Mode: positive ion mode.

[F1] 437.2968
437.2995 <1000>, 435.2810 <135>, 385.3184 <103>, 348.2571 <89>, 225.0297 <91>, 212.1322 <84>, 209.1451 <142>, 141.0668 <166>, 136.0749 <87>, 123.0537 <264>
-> No confident formula. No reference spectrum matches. Eluted at 4.4 min.

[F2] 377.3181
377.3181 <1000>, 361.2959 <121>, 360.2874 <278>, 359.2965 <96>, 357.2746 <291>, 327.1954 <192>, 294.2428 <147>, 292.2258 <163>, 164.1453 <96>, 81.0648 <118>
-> Ion formula probably C23H41N2O2+. This scan alone may not settle the call. Eluted at 5.0 min.

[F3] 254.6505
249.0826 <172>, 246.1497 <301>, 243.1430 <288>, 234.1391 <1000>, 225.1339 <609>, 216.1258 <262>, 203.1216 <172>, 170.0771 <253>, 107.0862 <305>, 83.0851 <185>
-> No confident formula. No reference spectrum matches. Eluted at 5.2 min.

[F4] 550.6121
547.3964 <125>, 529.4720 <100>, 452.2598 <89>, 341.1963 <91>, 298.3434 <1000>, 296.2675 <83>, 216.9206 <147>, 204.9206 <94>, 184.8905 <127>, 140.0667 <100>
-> No confident formula. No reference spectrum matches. Eluted at 8.9 min.

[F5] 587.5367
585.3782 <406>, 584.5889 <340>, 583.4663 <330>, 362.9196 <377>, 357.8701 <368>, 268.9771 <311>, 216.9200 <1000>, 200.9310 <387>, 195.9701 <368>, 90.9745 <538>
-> No confident formula. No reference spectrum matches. Eluted at 9.7 min.

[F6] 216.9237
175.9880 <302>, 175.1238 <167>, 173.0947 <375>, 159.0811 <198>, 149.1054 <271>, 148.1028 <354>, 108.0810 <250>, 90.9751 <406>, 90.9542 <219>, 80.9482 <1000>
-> Reads as salt cluster ion (C2O2ClF3Na3+). This scan alone may not settle the call. (p = 0.95). Eluted at 10.5 min.

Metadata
Sample origin: Homo sapiens
Instrument: impact
Study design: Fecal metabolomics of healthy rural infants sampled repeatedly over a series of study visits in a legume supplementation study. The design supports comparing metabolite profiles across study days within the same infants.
Sample: material: feces; method: C18 reverse phase, ESI positive, Maxis Impact HD; clinical group: healthy; time: day 24; extract: ethanol-water (9:1)
Project: Malawi Legume Study
Tags: Stool, metabolomics
